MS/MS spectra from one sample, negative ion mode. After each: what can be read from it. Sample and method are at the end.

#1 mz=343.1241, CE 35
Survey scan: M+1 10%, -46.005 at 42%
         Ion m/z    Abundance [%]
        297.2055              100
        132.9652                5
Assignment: Ion formula probably C12H23O11-. A better scan would help confirm this. Some main peaks are unassigned, so the spectrum may be mixed. Eluted at 19.9 min.

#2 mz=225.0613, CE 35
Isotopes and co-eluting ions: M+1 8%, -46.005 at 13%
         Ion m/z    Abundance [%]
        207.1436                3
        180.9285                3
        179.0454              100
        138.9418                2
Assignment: The ion is C7H13O8-. A better scan would help confirm this. Some main peaks are unassigned, so the spectrum may be mixed. Eluted at 19.9 min.

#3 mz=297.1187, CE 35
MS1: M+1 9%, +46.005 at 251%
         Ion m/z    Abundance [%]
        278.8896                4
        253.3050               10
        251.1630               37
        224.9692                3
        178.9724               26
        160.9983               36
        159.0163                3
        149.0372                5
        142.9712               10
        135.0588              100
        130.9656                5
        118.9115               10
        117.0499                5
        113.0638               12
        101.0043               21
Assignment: Ion formula probably C11H21O9-. This ion alone may not settle the call. Some main peaks are unassigned, so the spectrum may be mixed. Eluted at 19.9 min.

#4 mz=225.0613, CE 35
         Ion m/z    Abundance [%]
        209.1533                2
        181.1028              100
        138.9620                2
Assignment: The ion is C7H13O8-. A better scan would help confirm this. Some main peaks are unassigned, so the spectrum may be mixed. The spectrum may be mixed. Eluted at 19.8 min.

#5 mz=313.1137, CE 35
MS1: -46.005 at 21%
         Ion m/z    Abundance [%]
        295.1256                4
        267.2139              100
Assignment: Ion formula probably C11H21O10-. This ion alone may not settle the call. Some main peaks are unassigned, so the spectrum may be mixed. Eluted at 20.0 min.

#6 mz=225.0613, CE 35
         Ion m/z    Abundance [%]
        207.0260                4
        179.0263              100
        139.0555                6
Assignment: The ion is C7H13O8-. A better scan would help confirm this. Some main peaks are unassigned, so the spectrum may be mixed. The spectrum may be mixed. Eluted at 19.9 min.

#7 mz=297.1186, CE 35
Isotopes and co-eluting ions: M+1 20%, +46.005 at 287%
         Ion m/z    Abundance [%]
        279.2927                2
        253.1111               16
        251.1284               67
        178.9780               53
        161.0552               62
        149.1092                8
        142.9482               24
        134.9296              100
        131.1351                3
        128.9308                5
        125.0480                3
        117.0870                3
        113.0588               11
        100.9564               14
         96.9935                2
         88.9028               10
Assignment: Ion formula probably C11H21O9-. This ion alone may not settle the call. Some main peaks are unassigned, so the spectrum may be mixed. Eluted at 19.9 min.

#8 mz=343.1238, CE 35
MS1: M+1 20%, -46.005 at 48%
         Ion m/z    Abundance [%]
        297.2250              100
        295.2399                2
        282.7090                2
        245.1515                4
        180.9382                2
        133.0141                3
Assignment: Ion formula probably C12H23O11-. A better scan would help confirm this. Some main peaks are unassigned, so the spectrum may be mixed. Eluted at 19.8 min.

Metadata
Listed for the study as a whole: Petroselinum crispum, blank sample
Instrument: LTQ-FT (Thermo Fisher Scientific)
Sample: treatment: cultivation shelf grown, 15N labeled; cultivar: Paramount; organism: Petroselinum crispum; tissue: shoot
Study: LC-MS analysis of parsley
Repository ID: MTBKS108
